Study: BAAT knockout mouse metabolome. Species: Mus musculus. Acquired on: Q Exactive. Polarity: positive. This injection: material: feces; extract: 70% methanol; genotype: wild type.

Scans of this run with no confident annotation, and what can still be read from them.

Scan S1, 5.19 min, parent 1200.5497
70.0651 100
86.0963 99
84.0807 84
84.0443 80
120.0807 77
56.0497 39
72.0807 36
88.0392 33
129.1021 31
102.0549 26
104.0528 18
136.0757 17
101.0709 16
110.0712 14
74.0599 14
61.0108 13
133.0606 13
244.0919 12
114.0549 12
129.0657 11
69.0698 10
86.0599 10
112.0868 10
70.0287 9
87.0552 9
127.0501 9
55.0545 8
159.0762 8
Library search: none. No formula scored well. Fragments with one fitting formula: 120.0807 C8H10N+, 86.0963 C5H12N+, 84.0807 C5H10N+, 84.0443 C4H6NO+, 70.0651 C4H8N+.

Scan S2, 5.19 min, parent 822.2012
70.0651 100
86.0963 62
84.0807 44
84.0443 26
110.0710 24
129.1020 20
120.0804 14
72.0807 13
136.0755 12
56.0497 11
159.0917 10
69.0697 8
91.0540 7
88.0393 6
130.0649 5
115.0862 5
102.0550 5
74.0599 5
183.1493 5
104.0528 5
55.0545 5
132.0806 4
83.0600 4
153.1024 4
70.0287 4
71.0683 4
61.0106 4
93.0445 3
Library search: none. No formula scored well. Fragments with one fitting formula: 110.0710 C5H8N3+, 86.0963 C5H12N+, 84.0807 C5H10N+, 84.0443 C4H6NO+, 70.0651 C4H8N+.

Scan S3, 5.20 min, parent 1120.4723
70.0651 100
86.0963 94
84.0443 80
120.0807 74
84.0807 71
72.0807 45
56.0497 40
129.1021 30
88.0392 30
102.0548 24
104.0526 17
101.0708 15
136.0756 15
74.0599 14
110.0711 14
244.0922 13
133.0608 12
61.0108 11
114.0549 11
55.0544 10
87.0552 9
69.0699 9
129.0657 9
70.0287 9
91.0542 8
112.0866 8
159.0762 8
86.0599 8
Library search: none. No formula scored well. Fragments with one fitting formula: 120.0807 C8H10N+, 86.0963 C5H12N+, 84.0807 C5H10N+, 84.0443 C4H6NO+, 70.0651 C4H8N+.

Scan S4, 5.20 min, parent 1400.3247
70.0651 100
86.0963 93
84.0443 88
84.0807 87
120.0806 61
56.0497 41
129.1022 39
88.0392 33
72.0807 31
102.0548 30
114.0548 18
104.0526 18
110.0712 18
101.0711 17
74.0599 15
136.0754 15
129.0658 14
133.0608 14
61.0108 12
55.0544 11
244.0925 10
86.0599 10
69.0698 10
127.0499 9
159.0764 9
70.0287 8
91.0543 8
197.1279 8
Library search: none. No formula scored well. Fragments with one fitting formula: 120.0806 C8H10N+, 86.0963 C5H12N+, 84.0807 C5H10N+, 84.0443 C4H6NO+, 70.0651 C4H8N+.

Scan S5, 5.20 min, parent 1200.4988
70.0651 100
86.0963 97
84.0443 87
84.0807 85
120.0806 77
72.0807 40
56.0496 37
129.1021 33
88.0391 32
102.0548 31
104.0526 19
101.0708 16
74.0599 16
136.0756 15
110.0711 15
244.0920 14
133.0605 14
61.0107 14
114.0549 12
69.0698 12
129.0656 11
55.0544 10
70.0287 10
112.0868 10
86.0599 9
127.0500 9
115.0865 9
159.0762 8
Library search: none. No formula scored well. Fragments with one fitting formula: 120.0806 C8H10N+, 86.0963 C5H12N+, 84.0807 C5H10N+, 84.0443 C4H6NO+, 70.0651 C4H8N+.

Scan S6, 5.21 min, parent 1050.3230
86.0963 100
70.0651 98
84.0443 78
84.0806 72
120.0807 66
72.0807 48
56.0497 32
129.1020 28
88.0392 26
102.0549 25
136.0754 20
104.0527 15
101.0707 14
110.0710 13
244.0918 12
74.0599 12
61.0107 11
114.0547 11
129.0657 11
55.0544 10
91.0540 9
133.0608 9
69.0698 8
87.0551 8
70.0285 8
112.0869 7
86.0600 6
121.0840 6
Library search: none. No formula scored well. Fragments with one fitting formula: 120.0807 C8H10N+, 86.0963 C5H12N+, 84.0806 C5H10N+, 84.0443 C4H6NO+, 70.0651 C4H8N+.

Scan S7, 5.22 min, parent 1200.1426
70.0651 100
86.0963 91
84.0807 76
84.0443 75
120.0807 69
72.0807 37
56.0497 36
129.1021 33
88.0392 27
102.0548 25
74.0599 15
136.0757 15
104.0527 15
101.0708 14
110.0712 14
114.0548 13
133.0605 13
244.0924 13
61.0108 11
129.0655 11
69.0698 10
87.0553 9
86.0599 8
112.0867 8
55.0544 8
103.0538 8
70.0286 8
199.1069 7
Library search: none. No formula scored well. Fragments with one fitting formula: 120.0807 C8H10N+, 86.0963 C5H12N+, 84.0807 C5H10N+, 84.0443 C4H6NO+, 70.0651 C4H8N+.

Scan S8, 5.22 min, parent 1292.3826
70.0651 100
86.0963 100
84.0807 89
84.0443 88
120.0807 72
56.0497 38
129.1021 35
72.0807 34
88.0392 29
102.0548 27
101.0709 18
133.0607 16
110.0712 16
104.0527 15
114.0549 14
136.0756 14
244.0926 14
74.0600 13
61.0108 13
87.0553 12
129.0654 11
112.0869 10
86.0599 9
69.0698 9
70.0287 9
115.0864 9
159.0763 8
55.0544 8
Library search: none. No formula scored well. Fragments with one fitting formula: 120.0807 C8H10N+, 86.0963 C5H12N+, 84.0807 C5H10N+, 84.0443 C4H6NO+, 70.0651 C4H8N+.

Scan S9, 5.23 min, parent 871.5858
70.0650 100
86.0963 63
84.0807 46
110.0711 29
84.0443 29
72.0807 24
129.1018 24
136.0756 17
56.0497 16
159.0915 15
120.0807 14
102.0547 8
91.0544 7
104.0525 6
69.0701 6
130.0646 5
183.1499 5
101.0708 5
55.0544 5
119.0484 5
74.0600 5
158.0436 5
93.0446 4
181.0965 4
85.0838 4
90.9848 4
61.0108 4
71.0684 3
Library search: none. No formula scored well. Fragments with one fitting formula: 110.0711 C5H8N3+, 86.0963 C5H12N+, 84.0807 C5H10N+, 84.0443 C4H6NO+, 70.0650 C4H8N+.

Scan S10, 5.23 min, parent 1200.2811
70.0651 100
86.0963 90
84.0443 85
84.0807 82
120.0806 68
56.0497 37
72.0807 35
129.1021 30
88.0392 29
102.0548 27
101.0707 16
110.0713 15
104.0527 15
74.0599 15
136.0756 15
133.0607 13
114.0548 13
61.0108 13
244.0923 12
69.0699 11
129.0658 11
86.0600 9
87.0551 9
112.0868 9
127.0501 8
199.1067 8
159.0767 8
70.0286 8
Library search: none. No formula scored well. Fragments with one fitting formula: 120.0806 C8H10N+, 86.0963 C5H12N+, 84.0807 C5H10N+, 84.0443 C4H6NO+, 70.0651 C4H8N+.

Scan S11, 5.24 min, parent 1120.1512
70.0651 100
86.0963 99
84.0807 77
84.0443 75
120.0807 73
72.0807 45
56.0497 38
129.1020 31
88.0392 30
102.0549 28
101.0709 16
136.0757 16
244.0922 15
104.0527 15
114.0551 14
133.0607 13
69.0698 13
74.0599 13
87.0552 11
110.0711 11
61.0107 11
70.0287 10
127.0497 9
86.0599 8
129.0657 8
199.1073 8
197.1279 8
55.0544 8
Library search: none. No formula scored well. Fragments with one fitting formula: 120.0807 C8H10N+, 86.0963 C5H12N+, 84.0807 C5H10N+, 84.0443 C4H6NO+, 70.0651 C4H8N+.

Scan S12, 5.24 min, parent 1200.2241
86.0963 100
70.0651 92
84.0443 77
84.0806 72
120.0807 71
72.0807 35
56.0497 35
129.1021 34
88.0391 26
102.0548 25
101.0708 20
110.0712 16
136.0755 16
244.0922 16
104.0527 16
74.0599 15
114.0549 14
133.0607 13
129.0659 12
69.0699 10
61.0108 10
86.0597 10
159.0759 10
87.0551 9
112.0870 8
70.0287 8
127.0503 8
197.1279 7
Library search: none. No formula scored well. Fragments with one fitting formula: 120.0807 C8H10N+, 86.0963 C5H12N+, 84.0806 C5H10N+, 84.0443 C4H6NO+, 70.0651 C4H8N+.

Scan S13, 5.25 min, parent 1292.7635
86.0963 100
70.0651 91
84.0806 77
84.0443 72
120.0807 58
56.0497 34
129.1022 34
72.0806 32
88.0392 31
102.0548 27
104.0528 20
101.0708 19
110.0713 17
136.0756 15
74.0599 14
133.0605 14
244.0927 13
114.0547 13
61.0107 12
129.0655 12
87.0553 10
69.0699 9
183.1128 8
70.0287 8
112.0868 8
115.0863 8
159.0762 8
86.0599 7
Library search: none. No formula scored well. Fragments with one fitting formula: 120.0807 C8H10N+, 86.0963 C5H12N+, 84.0806 C5H10N+, 84.0443 C4H6NO+, 70.0651 C4H8N+.

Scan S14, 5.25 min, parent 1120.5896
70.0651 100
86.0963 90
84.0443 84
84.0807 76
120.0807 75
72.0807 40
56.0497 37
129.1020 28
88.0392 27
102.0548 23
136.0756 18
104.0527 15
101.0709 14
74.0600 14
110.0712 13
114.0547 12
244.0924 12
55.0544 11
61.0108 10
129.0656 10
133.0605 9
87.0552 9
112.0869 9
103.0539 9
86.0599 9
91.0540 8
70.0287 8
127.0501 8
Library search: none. No formula scored well. Fragments with one fitting formula: 120.0807 C8H10N+, 86.0963 C5H12N+, 84.0807 C5H10N+, 84.0443 C4H6NO+, 70.0651 C4H8N+.

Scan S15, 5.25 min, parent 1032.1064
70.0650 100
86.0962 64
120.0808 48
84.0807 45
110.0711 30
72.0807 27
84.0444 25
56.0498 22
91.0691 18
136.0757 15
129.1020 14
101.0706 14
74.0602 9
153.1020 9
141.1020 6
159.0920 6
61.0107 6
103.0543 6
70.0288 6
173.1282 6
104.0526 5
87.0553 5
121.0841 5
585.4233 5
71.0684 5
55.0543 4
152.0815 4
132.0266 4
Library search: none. No formula scored well. Fragments with one fitting formula: 120.0808 C8H10N+, 110.0711 C5H8N3+, 86.0962 C5H12N+, 84.0807 C5H10N+, 70.0650 C4H8N+.

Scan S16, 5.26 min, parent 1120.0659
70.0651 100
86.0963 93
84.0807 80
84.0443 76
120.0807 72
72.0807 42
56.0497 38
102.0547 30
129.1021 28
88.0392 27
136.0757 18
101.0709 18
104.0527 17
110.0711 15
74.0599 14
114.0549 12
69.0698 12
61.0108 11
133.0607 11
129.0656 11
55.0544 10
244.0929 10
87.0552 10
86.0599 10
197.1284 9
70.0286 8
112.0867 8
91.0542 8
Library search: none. No formula scored well. Fragments with one fitting formula: 120.0807 C8H10N+, 86.0963 C5H12N+, 84.0807 C5H10N+, 84.0443 C4H6NO+, 70.0651 C4H8N+.

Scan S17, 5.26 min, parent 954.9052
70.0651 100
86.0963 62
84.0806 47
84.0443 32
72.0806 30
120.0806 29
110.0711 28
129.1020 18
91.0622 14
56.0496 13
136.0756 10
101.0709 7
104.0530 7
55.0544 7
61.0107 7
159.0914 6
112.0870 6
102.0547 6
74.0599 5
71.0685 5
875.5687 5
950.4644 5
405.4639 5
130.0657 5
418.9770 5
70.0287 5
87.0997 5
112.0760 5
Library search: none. No formula scored well. Fragments with one fitting formula: 86.0963 C5H12N+, 84.0806 C5H10N+, 84.0443 C4H6NO+, 72.0806 C4H10N+, 70.0651 C4H8N+.

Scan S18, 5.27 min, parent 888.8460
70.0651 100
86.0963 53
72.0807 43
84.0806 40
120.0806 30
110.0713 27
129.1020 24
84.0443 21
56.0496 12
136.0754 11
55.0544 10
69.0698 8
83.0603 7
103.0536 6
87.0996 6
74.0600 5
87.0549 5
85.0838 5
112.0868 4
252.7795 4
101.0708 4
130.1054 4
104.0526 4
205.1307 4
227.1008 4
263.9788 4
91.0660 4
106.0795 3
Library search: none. No formula scored well. Fragments with one fitting formula: 120.0806 C8H10N+, 86.0963 C5H12N+, 84.0806 C5H10N+, 72.0807 C4H10N+, 70.0651 C4H8N+.

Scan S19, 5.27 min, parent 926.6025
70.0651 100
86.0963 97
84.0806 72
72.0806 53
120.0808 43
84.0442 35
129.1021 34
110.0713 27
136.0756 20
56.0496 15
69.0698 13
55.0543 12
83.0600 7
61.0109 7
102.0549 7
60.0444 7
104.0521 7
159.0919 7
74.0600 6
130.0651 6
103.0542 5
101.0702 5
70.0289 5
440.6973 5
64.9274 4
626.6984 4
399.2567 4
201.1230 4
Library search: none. No formula scored well. Fragments with one fitting formula: 120.0808 C8H10N+, 86.0963 C5H12N+, 84.0806 C5H10N+, 72.0806 C4H10N+, 70.0651 C4H8N+.
